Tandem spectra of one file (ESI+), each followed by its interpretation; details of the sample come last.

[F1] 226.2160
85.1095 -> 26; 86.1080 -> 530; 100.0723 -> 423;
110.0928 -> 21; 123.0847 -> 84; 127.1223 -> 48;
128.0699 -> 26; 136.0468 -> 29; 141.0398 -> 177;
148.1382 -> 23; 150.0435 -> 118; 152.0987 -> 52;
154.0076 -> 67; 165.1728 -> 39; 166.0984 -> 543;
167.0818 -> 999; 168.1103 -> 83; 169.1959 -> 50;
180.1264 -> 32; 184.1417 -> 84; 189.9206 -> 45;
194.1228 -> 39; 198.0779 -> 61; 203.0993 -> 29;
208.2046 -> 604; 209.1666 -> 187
Best ion formula, uncertain: C14H28NO+. Some main peaks are unassigned, so the spectrum may be mixed. Elutes at 383 s.

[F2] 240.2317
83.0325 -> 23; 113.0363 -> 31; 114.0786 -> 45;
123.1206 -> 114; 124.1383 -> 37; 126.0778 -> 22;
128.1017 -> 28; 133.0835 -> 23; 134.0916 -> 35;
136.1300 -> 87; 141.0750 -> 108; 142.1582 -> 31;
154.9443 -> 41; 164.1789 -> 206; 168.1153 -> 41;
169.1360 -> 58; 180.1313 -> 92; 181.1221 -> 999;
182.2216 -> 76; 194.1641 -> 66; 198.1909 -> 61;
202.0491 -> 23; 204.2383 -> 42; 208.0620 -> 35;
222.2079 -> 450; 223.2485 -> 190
Best ion formula, uncertain: C15H30NO+. Some main peaks are unassigned, so the spectrum may be mixed. Elutes at 426 s.

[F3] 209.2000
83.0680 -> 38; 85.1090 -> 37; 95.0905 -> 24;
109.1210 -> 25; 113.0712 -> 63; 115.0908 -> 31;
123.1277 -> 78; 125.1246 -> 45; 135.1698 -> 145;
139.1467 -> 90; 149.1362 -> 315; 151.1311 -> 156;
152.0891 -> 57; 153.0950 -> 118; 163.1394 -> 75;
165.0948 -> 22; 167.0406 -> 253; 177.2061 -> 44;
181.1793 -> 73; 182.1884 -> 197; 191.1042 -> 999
Neutral losses: HCN to 182.1884. No formula scored well. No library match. Elutes at 442 s.

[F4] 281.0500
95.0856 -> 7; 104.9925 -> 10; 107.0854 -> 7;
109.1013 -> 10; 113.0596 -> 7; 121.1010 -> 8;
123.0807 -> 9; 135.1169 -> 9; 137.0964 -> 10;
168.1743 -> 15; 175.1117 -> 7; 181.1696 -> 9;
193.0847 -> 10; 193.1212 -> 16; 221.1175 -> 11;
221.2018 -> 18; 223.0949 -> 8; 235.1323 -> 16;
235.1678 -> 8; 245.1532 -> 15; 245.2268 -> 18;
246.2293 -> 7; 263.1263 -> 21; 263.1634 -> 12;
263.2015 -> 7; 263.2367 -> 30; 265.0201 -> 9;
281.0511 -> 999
Fragments with one fitting formula: 95.0856 C7H11+. No formula scored well. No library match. Elutes at 449 s.

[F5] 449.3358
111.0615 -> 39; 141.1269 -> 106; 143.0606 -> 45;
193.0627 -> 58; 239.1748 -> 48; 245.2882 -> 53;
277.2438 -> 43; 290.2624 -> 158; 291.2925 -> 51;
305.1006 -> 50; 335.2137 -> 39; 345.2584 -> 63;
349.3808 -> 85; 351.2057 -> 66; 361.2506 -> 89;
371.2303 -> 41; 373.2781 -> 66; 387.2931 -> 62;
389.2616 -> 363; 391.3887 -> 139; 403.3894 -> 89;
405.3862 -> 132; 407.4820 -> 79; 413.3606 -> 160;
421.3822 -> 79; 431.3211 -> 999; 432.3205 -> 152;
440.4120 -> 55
Best ion formula, uncertain: C26H45N2O4+. Elutes at 568 s.

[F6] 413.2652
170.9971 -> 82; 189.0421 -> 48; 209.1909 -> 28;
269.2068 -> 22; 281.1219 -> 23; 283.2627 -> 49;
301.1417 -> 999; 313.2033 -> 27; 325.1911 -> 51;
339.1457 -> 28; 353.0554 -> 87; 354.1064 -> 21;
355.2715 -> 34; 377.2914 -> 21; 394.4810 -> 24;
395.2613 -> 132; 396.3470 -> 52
Best ion formula, uncertain: C24H38NaO4+. Class: Benzene and substituted derivatives. (p = 0.85). Elutes at 652 s.
Ranked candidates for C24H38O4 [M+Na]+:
Diisooctyl phthalate, CC(C)CCCCCOC(=O)c1ccccc1C(=O)OCCCCCC(C)C 0.07
Dioctyl Phthalate, CCCCCCCCOC(=O)c1ccccc1C(=O)OCCCCCCCC 0.05
other 0.88
Assigned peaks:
301.1417 C16H22NaO4+
283.2627 C18H35O2+

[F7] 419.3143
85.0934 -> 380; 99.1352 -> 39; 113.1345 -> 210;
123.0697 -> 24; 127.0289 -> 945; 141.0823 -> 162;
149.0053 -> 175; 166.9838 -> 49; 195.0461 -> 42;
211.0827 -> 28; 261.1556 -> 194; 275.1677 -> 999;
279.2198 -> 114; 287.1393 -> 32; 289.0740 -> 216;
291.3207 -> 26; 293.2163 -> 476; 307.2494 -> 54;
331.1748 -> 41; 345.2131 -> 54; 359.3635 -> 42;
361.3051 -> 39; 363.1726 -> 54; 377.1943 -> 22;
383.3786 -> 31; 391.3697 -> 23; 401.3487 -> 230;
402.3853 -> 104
Ion formula C26H43O4+; adduct and structure open. This scan alone may not settle the call. Some main peaks are unassigned, so the spectrum may be mixed. Elutes at 692 s.

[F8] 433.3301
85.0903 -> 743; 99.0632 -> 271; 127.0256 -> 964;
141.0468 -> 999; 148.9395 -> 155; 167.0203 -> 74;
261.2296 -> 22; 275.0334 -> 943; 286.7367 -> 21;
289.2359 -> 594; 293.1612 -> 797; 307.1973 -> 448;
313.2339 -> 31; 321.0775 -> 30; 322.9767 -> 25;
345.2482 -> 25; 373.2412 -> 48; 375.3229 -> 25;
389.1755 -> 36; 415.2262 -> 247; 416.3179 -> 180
Best ion formula, uncertain: C27H45O4+. This scan alone may not settle the call. Some main peaks are unassigned, so the spectrum may be mixed. Elutes at 761 s.

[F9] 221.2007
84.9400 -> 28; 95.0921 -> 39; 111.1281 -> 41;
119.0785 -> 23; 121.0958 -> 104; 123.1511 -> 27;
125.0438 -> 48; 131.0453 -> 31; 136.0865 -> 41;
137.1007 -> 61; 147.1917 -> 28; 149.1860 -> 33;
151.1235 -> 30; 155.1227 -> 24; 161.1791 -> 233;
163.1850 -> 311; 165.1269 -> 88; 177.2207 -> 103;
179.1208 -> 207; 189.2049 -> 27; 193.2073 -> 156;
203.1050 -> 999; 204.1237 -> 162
Neutral losses: CO to 193.2073, C2H4O2 to 161.1791. No formula scored well. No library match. Elutes at 766 s.

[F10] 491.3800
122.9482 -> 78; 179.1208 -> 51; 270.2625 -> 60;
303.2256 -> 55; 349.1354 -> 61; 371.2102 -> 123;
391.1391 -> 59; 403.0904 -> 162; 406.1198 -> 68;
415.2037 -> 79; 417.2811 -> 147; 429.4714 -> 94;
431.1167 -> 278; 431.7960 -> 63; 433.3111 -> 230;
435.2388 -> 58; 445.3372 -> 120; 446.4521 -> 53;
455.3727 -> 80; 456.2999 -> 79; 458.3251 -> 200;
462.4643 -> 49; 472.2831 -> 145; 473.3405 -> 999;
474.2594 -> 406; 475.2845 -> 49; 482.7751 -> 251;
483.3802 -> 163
Best ion formula, uncertain: C29H51N2O4+. This scan alone may not settle the call. Some main peaks are unassigned, so the spectrum may be mixed. Elutes at 858 s.

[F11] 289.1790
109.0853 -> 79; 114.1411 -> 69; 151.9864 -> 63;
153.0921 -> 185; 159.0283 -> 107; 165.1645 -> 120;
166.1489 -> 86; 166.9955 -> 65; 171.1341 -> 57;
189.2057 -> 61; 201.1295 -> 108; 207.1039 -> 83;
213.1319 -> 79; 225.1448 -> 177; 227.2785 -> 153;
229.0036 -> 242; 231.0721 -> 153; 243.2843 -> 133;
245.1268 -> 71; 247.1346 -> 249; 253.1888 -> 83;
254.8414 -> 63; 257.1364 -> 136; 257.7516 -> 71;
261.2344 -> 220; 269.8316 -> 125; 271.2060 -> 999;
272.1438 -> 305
Fragments with one fitting formula: 165.1645 C12H21+, 153.0921 C9H13O2+. No formula scored well. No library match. Elutes at 884 s.

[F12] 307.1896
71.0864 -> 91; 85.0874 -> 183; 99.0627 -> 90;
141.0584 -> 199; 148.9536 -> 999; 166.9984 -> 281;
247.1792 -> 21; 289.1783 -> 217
Neutral losses: H2O to 289.1783. Fragments with one fitting formula: 71.0864 C5H11+. No formula scored well. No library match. Elutes at 909 s.

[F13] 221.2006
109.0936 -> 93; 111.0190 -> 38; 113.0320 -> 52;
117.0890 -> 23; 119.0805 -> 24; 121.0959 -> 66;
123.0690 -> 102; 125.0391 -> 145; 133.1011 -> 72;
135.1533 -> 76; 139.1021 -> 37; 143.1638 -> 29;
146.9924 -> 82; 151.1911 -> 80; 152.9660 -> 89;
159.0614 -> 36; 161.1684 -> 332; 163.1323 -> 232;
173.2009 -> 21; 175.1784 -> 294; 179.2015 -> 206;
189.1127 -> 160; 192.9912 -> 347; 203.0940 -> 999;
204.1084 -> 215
Fragments with one fitting formula: 133.1011 C10H13+. No formula scored well. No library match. Elutes at 937 s.

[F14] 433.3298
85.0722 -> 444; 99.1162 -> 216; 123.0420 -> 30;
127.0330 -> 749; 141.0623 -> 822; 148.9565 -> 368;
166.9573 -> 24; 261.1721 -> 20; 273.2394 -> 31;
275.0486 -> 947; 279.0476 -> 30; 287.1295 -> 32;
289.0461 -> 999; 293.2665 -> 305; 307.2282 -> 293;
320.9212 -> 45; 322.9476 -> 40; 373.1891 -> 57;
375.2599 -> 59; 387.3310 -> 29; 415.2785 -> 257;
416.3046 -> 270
Best ion formula, uncertain: C27H45O4+. This scan alone may not settle the call. Some main peaks are unassigned, so the spectrum may be mixed. Elutes at 948 s.

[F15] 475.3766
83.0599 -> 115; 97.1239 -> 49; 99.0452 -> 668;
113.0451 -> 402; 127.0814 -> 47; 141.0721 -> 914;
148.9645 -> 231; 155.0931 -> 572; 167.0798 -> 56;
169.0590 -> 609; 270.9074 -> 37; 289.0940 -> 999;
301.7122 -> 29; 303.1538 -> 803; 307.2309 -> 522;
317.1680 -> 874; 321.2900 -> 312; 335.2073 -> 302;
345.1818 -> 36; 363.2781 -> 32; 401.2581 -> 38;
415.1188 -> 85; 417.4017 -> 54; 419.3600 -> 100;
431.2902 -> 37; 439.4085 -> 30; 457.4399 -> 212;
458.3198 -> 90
Fragments with one fitting formula: 99.0452 C5H7O2+, 83.0599 C4H7N2+. No formula scored well. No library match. Elutes at 1030 s.

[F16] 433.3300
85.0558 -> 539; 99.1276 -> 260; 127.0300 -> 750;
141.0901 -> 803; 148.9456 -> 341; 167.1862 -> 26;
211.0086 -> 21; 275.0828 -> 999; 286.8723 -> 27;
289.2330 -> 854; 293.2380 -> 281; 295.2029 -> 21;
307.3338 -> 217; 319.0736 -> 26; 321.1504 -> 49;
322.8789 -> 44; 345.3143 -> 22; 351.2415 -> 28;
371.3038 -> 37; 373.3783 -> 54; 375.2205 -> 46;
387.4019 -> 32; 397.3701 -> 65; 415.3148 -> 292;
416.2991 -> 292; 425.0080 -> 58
Best ion formula, uncertain: C27H45O4+. Some main peaks are unassigned, so the spectrum may be mixed. Elutes at 1181 s.

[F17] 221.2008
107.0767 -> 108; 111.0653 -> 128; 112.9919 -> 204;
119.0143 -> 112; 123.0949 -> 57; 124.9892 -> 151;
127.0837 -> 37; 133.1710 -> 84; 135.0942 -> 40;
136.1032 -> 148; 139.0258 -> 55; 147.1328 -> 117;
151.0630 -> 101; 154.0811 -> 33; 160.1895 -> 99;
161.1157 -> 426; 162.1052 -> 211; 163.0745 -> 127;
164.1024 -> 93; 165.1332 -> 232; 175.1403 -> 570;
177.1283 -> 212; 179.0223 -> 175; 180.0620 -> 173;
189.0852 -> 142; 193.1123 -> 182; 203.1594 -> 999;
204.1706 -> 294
Best ion formula, uncertain: C14H25N2+. Some main peaks are unassigned, so the spectrum may be mixed. Elutes at 1466 s.

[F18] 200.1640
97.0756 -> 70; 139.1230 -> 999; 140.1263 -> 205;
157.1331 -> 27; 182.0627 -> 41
Best ion formula, uncertain: C11H22NO2+. The call may need more than this one scan. Elutes at 1486 s.

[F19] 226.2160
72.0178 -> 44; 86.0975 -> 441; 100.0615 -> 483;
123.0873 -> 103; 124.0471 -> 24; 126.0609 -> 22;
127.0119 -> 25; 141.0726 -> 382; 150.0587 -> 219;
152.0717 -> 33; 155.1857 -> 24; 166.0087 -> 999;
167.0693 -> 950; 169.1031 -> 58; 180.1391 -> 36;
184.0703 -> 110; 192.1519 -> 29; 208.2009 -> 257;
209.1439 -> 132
Best ion formula, uncertain: C14H28NO+. Some main peaks are unassigned, so the spectrum may be mixed. Elutes at 1530 s.

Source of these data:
MS platform: LTQ Velos ETD
Study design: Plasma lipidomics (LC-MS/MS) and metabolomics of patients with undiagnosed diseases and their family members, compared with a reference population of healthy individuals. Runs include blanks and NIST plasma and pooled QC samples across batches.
Run type: blank
Method: LC-MS/MS lipidomics, positive mode
Project: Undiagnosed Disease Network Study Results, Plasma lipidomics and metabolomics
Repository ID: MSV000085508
